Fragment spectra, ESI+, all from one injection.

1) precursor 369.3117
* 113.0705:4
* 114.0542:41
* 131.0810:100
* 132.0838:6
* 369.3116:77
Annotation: C21H41N2O3+; most likely C21H40N2O3 as [M+H]+. No structure assigned. Estimated probability 0.79. Retention 6.7 min.
Chance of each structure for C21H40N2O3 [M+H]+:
  CCCCCCCCCCCCCCCC(=O)NCCN1CCOC1=O (in silico) (0.19)
  none of these (0.81)
Peak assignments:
  369.3116: C21H41N2O3+ (precursor)
  131.0810: C5H11N2O2+
  114.0542: C5H8NO2+
  113.0705: C5H9N2O+

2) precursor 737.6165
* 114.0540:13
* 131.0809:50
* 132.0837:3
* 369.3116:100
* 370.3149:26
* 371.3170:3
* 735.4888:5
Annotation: Tentative composition C42H81N4O6+. Estimated probability 0.87. Retention 6.7 min.
Peak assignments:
  369.3116: C24H39N3+•
  131.0809: C5H11N2O2+
  114.0540: C5H8NO2+

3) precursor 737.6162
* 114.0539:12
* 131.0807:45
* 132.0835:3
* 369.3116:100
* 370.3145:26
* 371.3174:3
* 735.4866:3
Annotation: Tentative composition C42H81N4O6+. Estimated probability 0.87. Retention 6.7 min.
Peak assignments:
  369.3116: C24H39N3+•
  131.0807: C5H11N2O2+
  114.0539: C5H8NO2+

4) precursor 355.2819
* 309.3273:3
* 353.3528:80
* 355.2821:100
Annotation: Ion formula C19H40NaO4+; adduct and structure open. This ion alone may not settle the call. Retention 6.7 min.

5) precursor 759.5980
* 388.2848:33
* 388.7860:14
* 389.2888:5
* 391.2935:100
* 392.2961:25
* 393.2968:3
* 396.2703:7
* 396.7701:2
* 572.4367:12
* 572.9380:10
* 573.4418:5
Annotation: Tentative composition C42H80N4NaO6+. This ion alone may not settle the call. Estimated probability 0.85. Retention 6.7 min.
Peak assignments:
  572.4367: C32H59N3NaO4+
  396.2703: C20H39NNaO5+
  391.2935: C23H39N2O3+

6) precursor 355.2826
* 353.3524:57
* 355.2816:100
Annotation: Tentative composition C21H39O4+. A better scan would help confirm this. Retention 6.7 min.

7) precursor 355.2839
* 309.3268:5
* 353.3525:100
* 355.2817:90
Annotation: Tentative composition C21H39O4+. A better scan would help confirm this. Retention 6.8 min.

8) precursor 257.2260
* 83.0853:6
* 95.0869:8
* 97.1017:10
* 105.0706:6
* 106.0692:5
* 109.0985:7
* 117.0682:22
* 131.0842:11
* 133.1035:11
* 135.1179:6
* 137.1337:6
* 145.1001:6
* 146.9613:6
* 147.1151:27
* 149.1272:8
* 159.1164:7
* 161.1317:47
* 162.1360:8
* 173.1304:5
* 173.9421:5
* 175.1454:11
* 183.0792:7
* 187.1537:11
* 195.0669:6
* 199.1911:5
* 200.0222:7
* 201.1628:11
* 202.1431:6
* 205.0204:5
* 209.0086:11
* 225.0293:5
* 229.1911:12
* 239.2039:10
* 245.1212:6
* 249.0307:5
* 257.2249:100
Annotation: Tentative composition C19H29+. Retention 6.8 min.

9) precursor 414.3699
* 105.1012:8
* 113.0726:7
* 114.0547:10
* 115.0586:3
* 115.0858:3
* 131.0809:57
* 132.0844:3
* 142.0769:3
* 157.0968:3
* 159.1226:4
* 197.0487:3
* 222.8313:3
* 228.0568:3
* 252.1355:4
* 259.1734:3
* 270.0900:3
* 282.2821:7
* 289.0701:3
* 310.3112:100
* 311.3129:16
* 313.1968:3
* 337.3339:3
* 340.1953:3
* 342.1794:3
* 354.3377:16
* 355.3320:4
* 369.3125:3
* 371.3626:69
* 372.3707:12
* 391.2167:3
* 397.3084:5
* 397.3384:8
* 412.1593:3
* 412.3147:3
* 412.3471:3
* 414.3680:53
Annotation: Ion formula C23H48N3O3+; adduct and structure open. A better scan would help confirm this. Estimated probability 0.92. Retention 6.8 min.
Chance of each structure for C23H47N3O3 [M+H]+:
  N-[2-[carbamoyl(2-hydroxyethyl)amino]ethyl]octadecanamide, CCCCCCCCCCCCCCCCCC(=O)NCCN(CCO)C(N)=O (0.11)
  none of these (0.89)
Peak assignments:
  414.3680: C23H48N3O3+ (precursor)
  371.3626: C22H47N2O2+
  355.3320: C21H43N2O2+
  131.0809: C5H11N2O2+
  114.0547: C5H8NO2+
  105.1012: C4H13N2O+

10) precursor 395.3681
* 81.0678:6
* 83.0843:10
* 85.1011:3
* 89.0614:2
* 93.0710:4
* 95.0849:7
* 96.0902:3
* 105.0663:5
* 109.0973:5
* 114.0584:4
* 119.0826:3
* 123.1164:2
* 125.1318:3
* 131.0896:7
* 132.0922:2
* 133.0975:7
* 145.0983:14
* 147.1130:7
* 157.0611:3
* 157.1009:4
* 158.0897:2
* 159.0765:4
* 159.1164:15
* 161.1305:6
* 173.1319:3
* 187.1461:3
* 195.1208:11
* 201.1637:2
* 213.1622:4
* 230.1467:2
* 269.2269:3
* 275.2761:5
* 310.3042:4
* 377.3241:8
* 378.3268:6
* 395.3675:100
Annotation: Tentative composition C29H47+. Retention 6.9 min.

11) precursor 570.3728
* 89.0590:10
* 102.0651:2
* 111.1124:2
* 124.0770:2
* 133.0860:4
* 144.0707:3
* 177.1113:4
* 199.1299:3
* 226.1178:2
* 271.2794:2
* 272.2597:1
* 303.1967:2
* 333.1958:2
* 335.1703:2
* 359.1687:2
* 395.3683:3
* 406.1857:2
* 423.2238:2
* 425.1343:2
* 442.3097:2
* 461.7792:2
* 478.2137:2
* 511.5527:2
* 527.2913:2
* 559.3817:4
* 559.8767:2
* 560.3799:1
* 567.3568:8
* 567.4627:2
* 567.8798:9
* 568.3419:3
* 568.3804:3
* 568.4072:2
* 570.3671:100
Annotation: Low-mass fragments fit 133.0860 C6H13O3+, 102.0651 C3H8N3O+, 89.0590 C4H9O2+. Retention 6.9 min.

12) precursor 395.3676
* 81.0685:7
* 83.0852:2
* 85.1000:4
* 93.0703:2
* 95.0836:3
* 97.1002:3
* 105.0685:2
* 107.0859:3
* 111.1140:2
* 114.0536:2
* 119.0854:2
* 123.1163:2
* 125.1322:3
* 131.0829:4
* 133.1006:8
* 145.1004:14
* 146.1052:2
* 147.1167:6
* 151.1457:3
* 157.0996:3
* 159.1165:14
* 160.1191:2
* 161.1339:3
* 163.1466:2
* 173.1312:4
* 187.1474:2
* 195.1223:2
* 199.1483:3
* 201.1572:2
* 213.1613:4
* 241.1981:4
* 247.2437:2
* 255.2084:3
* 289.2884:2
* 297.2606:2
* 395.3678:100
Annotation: Tentative composition C29H47+. Likely class: Steroids and steroid derivatives. Estimated probability 0.88. Retention 6.9 min.
Chance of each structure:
  Ikshusterol, CCC(CCC(C)C1CCC2C3C(O)C=C4CC(O)CCC4(C)C3CCC12C)C(C)C as [M+H-2H2O]+ (0.19)
  Stigmast-4-ene-3,6-diol, CCC(CCC(C)C1CCC2C3CC(O)C4=CC(O)CCC4(C)C3CCC12C)C(C)C as [M+H-2H2O]+ (0.04)
  CCC(CCC(C)C1CCC2C3C=CC4=CC=CCC4(C)C3CCC12C)C(C)C as [M+H]+ (0.04)
  none of these (0.73)
Peak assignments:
  395.3678: C29H47+ (precursor)
  289.2884: C21H37+
  255.2084: C19H27+
  199.1483: C15H19+
  187.1474: C14H19+
  173.1312: C13H17+
  163.1466: C12H19+
  159.1165: C12H15+
  157.0996: C12H13+
  147.1167: C11H15+
  145.1004: C11H13+
  133.1006: C10H13+
  125.1322: C9H17+
  123.1163: C9H15+
  119.0854: C9H11+
  107.0859: C8H11+
  105.0685: C8H9+
  97.1002: C7H13+
  93.0703: C7H9+
  85.1000: C6H13+
  83.0852: C6H11+

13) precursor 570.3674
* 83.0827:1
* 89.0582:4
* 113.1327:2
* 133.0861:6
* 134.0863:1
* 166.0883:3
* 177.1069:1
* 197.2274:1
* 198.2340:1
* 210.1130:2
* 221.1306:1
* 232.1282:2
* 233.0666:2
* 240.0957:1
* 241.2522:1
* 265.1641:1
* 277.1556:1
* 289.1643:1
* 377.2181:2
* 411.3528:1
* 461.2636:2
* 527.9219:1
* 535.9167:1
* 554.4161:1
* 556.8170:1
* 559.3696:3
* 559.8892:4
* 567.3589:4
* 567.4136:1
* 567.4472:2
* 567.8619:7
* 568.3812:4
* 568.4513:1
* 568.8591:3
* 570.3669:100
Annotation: Low-mass fragments fit 133.0861 C6H13O3+, 113.1327 C8H17+. Retention 6.9 min.

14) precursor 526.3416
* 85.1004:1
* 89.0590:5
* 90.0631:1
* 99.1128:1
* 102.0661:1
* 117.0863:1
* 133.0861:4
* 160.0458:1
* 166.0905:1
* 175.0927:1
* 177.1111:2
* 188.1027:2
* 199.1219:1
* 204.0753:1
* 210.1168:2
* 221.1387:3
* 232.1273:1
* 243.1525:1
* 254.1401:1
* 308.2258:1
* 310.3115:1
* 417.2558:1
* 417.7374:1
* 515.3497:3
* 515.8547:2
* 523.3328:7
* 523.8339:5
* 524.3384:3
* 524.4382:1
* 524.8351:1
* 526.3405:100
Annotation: Low-mass fragments fit 89.0590 C4H9O2+, 85.1004 C6H13+. Retention 6.9 min.

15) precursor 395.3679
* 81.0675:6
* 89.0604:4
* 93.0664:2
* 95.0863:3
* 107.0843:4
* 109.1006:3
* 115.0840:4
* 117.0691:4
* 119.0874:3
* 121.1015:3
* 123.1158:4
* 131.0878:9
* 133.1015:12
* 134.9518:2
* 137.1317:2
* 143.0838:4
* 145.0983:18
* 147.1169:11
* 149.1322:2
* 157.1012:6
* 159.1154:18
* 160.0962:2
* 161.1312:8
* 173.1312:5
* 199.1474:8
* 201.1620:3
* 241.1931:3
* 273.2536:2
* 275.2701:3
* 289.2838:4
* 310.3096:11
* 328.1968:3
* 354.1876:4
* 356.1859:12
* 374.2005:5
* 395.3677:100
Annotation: Tentative composition C29H47+. Retention 6.9 min.

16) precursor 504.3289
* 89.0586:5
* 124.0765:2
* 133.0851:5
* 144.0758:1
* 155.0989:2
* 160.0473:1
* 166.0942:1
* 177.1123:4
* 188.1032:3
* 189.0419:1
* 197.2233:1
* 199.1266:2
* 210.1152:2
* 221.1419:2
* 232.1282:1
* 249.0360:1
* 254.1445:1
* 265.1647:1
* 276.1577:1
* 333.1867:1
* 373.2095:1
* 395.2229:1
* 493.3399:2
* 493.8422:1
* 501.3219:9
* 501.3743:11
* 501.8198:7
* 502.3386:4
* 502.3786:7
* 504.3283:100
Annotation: Low-mass fragments fit 144.0758 C5H10N3O2+, 89.0586 C4H9O2+. Retention 6.9 min.
